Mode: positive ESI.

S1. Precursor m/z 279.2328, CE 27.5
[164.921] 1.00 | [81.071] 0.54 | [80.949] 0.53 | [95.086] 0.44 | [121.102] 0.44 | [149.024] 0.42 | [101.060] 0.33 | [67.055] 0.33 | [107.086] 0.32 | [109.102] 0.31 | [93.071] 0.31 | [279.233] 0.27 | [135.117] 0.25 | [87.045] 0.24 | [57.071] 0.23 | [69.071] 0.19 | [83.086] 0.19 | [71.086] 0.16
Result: Ion formula probably C18H31O2+. The spectrum may be mixed. RT = 33.3 min.
Annotated peaks: 57.071 C4H9+; 67.055 C5H7+; 69.071 C5H9+; 71.086 C5H11+; 81.071 C6H9+; 83.086 C6H11+; 87.045 C4H7O2+; 93.071 C7H9+; 95.086 C7H11+; 101.060 C5H9O2+; 107.086 C8H11+; 109.102 C8H13+; 279.233 C18H31O2+ precursor

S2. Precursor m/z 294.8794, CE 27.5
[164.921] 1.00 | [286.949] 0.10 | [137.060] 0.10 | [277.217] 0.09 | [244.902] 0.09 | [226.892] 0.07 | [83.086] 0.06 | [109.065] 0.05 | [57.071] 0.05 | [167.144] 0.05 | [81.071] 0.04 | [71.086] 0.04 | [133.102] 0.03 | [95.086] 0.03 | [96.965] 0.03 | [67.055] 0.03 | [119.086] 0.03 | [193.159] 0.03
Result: By mass alone: 83.086 C6H11+. Formula: undetermined. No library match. The spectrum may be mixed. RT = 33.3 min

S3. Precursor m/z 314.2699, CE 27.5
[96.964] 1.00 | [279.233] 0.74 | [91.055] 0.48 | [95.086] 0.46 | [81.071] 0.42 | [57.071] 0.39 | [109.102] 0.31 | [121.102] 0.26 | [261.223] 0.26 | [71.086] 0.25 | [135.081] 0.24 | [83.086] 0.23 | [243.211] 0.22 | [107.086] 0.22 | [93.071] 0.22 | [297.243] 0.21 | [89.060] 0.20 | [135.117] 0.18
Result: Ion C18H36NO3+, likely [M+NH4]+ of C18H32O3; structure open. The spectrum may be mixed. RT = 33.3 min.
Annotated peaks: 57.071 C4H9+; 71.086 C5H11+; 81.071 C6H9+; 83.086 C6H11+; 91.055 C7H7+; 93.071 C7H9+; 95.086 C7H11+; 107.086 C8H11+; 109.102 C8H13+; 135.081 C9H11O+; 243.211 C18H27+ (loss of H9NO3); 261.223 C18H29O+ (loss of 2 H2O + NH3); 279.233 C18H31O2+ (loss of H2O + NH3); 297.243 C18H33O3+ (loss of NH3)

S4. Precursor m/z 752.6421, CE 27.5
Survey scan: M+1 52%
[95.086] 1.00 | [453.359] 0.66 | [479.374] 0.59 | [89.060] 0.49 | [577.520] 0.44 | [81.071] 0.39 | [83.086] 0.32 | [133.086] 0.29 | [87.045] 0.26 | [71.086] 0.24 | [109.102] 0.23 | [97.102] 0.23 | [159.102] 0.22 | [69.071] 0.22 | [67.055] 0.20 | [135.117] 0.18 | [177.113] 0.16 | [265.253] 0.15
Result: Ion formula probably C45H86NO7+. RT = 33.3 min.
Annotated peaks: 67.055 C5H7+; 69.071 C5H9+; 71.086 C5H11+; 81.071 C6H9+; 83.086 C6H11+; 87.045 C4H7O2+; 95.086 C7H11+; 97.102 C7H13+; 109.102 C8H13+; 159.102 C8H15O3+; 265.253 C18H33O+; 453.359 C27H49O5+; 479.374 C29H51O5+; 577.520 C37H69O4+

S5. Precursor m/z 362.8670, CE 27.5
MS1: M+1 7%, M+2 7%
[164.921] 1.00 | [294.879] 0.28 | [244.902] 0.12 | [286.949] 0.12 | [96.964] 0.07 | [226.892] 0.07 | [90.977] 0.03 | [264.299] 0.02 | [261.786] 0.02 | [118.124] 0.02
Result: Reads as inorganic or metal-containing ion. RT = 33.3 min

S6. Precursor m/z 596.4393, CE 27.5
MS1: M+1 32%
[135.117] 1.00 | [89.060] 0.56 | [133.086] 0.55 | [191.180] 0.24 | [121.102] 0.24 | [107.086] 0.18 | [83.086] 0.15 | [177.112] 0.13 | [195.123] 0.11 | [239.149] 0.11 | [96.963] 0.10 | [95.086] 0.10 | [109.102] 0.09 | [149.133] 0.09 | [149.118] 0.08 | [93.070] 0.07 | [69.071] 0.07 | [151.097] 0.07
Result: Ion formula probably C30H62NO10+. RT = 33.3 min.
Annotated peaks: 69.071 C5H9+; 83.086 C6H11+; 89.060 C4H9O2+; 93.070 C7H9+; 95.086 C7H11+; 107.086 C8H11+; 109.102 C8H13+; 133.086 C6H13O3+; 151.097 C6H15O4+; 177.112 C8H17O4+; 191.180 C14H23+; 195.123 C8H19O5+

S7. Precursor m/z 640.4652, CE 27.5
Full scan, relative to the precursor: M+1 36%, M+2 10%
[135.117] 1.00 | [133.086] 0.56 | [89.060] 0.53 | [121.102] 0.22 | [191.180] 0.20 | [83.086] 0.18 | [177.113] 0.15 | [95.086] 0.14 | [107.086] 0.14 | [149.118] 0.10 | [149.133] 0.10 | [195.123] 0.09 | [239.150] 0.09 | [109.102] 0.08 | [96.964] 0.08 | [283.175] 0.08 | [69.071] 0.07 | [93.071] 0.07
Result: Ion formula probably C32H66NO11+. This spectrum alone may not be enough to confirm it. RT = 33.3 min.
Annotated peaks: 69.071 C5H9+; 83.086 C6H11+; 89.060 C4H9O2+; 93.071 C7H9+; 95.086 C7H11+; 107.086 C8H11+; 109.102 C8H13+; 133.086 C6H13O3+; 177.113 C8H17O4+; 191.180 C14H23+; 195.123 C8H19O5+; 239.150 C10H23O6+

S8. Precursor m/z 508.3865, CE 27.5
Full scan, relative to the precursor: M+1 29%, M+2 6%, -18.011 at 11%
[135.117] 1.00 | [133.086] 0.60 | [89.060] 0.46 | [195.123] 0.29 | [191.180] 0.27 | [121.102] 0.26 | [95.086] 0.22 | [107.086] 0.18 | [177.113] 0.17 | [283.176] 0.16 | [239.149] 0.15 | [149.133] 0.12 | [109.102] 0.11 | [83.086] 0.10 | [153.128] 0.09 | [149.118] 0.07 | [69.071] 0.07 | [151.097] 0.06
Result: Ion C26H54NO8+, likely [M+NH4]+ of C26H50O8; structure open. RT = 33.3 min.
Annotated peaks: 69.071 C5H9+; 83.086 C6H11+; 89.060 C4H9O2+; 95.086 C7H11+; 107.086 C8H11+; 109.102 C8H13+; 133.086 C6H13O3+; 151.097 C6H15O4+; 153.128 C10H17O+; 177.113 C8H17O4+; 191.180 C14H23+; 195.123 C8H19O5+; 283.176 C12H27O7+

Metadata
Species: Homo sapiens
Acquired on: Thermo Q Exactive Orbitrap
Run details: clinical group: healthy; material: adipose tissue; extract: hexane phase (neutral lipids); chromatography: Reversed phase; Thermo Accucore C18 (150 x 2.1mm,2.6um); sample source: Gluteal WAT
Project: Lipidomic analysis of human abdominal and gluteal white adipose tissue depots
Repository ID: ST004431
